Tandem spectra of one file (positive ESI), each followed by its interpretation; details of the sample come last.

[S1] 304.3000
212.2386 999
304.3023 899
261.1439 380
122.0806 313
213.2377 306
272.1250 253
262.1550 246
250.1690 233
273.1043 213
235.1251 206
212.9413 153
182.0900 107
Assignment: Best ion formula, uncertain: C21H38N+. RT 8.8 min.

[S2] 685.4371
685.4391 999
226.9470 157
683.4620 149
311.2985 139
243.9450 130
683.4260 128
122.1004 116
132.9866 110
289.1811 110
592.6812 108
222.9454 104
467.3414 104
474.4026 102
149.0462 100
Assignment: Composition C42H63NaO4P+; not identified further. This ion alone may not settle the call. RT 8.8 min.

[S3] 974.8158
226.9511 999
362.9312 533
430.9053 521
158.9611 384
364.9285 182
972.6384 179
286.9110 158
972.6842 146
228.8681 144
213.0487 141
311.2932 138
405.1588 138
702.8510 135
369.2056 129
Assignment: Best ion formula, uncertain: C63H108NO6+. Some main peaks are unassigned, so the spectrum may be mixed. RT 9.1 min.

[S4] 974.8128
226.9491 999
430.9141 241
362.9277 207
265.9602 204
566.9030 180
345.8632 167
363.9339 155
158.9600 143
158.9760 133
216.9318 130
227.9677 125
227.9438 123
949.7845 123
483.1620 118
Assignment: Best ion formula, uncertain: C63H108NO6+. Some main peaks are unassigned, so the spectrum may be mixed. RT 9.1 min.

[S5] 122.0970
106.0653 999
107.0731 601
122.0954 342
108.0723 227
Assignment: Tentatively N,N-Dimethylaniline, CN(C)c1ccccc1 (C8H11N, [M+H]+). RT 9.0 min.
Ranked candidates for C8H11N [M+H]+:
N,N-Dimethylaniline, CN(C)c1ccccc1, p=0.66
something else, p=0.34
Peak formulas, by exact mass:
122.0954 = precursor
106.0653 = C7H8N+ (CH4 lost)

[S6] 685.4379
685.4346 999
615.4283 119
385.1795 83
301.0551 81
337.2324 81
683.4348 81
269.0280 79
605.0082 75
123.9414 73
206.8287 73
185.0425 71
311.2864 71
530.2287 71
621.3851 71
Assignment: Best ion formula, uncertain: C42H63NaO4P+. This ion alone may not settle the call. RT 8.8 min.

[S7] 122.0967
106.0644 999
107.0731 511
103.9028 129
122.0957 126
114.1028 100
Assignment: Tentatively N,N-Dimethylaniline, CN(C)c1ccccc1 (C8H11N, [M+H]+). RT 8.7 min.
Ranked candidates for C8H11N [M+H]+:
N,N-Dimethylaniline, CN(C)c1ccccc1, p=0.66
2,4,6-Trimethylpyridine, Cc1cc(C)nc(C)c1, p=0.06
something else, p=0.28
Peak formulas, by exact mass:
122.0957 = precursor
106.0644 = C7H8N+ (CH4 lost)

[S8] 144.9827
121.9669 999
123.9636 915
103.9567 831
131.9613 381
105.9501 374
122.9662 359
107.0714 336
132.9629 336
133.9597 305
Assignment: Reads as inorganic or metal-containing ion. RT 8.8 min.

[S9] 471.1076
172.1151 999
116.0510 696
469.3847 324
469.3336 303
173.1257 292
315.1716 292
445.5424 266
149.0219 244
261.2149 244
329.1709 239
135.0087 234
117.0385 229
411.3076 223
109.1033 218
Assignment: Small ions: 109.1033 C8H13+. RT 8.8 min.

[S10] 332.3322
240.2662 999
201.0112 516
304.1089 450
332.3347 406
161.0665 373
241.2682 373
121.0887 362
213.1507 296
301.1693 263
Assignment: Best ion formula, uncertain: C23H42N+. Some main peaks are unassigned, so the spectrum may be mixed. RT 8.8 min.

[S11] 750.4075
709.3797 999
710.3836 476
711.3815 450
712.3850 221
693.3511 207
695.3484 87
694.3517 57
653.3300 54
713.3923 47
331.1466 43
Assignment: Ranked ion formulas (unconfirmed): C39H60NO13+, score 0.13. RT 8.7 min.

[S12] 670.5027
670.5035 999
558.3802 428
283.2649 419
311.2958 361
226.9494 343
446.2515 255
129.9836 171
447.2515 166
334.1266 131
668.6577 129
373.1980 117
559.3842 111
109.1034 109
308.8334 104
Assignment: Ranked ion formulas (unconfirmed): C34H73NO9P+, score 0.11. RT 8.8 min.

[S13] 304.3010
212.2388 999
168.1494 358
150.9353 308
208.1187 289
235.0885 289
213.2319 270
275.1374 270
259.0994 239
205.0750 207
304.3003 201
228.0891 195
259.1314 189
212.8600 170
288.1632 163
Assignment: Tentatively Benzododecinium, CCCCCCCCCCCC[N+](C)(C)Cc1ccccc1 or a related isomer (C21H38N, [M]+). Some main peaks are unassigned, so the spectrum may be mixed. RT 8.8 min.

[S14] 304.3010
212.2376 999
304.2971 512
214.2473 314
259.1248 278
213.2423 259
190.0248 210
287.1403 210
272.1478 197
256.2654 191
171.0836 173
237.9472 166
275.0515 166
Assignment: Tentatively Benzododecinium, CCCCCCCCCCCC[N+](C)(C)Cc1ccccc1 or a related isomer (C21H38N, [M]+). Some main peaks are unassigned, so the spectrum may be mixed. RT 9.1 min.

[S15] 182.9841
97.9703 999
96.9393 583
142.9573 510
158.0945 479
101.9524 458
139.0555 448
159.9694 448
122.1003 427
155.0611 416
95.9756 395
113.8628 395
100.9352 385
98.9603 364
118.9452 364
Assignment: Reads as inorganic or metal-containing ion. A better scan would help confirm this. RT 9.5 min.

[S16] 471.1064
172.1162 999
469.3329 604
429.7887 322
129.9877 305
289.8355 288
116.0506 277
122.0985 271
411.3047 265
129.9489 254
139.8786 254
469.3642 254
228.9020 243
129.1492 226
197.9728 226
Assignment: Small ions: 122.0985 C8H12N+. RT 9.0 min.

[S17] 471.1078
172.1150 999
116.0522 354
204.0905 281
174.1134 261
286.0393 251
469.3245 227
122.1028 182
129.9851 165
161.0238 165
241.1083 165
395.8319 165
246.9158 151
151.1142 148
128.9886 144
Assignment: No annotation. RT 9.0 min.

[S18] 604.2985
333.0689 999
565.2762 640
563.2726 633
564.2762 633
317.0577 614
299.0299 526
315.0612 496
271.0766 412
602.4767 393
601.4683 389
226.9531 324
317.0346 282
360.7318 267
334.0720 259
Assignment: Ranked ion formulas (unconfirmed): C28H46NO13+, score 0.12. RT 9.0 min.

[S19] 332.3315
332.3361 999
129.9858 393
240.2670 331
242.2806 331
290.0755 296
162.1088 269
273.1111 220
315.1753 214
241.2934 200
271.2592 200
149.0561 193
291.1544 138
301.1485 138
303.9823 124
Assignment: Best ion formula, uncertain: C23H42N+. A better scan would help confirm this. Some main peaks are unassigned, so the spectrum may be mixed. RT 8.9 min.

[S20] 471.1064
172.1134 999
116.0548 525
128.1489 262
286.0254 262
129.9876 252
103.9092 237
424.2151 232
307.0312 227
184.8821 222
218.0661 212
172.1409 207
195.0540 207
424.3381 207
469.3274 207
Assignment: Ranked ion formulas (unconfirmed): C19H23N2O10S+, score 0.11. RT 8.9 min.

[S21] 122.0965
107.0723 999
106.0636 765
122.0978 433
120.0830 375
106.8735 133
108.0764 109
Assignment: Tentatively N,N-Dimethylaniline, CN(C)c1ccccc1 (C8H11N, [M+H]+). Class: Pyridines and derivatives. RT 8.7 min.
Ranked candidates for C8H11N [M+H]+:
N,N-Dimethylaniline, CN(C)c1ccccc1, p=0.59
2,4,6-Trimethylpyridine, Cc1cc(C)nc(C)c1, p=0.05
something else, p=0.36
Peak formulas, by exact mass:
122.0978 = precursor
106.0636 = C7H8N+ (CH4 lost)

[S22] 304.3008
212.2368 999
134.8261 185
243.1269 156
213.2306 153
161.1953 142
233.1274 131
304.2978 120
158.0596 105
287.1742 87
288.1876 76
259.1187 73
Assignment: Best ion formula, uncertain: C21H38N+. RT 8.8 min.
Peak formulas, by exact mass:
304.2978 = precursor
212.2368 = C14H30N+ (C7H8 lost)

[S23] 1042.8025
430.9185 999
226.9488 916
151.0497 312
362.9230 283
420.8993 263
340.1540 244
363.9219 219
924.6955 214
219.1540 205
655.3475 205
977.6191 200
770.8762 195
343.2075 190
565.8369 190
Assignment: Best ion formula, uncertain: C64H109NNaO8+. This ion alone may not settle the call. Some main peaks are unassigned, so the spectrum may be mixed. RT 9.1 min.

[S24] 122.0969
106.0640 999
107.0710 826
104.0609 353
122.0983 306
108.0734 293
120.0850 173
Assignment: Tentatively N,N-Dimethylaniline, CN(C)c1ccccc1 (C8H11N, [M+H]+). A better scan would help confirm this. RT 9.1 min.
Ranked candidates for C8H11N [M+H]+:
N,N-Dimethylaniline, CN(C)c1ccccc1, p=0.62
something else, p=0.38
Peak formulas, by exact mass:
122.0983 = precursor
106.0640 = C7H8N+ (CH4 lost)

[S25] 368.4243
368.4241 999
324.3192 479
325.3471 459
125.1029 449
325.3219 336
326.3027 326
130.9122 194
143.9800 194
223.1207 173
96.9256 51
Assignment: Best ion formula, uncertain: C25H54N+. Some main peaks are unassigned, so the spectrum may be mixed. RT 9.2 min.

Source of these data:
Mass spectrometer: maXis
Study design: Spectral library of NIH Natural Product Library compounds, each acquired as a single pure compound at 10 µM in methanol by LC-MS/MS. There is no biological comparison; the runs serve as reference spectra.
Material: natural product library compound MLS001047529
Run type: standard
Method: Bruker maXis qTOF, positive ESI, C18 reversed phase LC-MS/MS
Data set: NIH Natural Products Library
Accession: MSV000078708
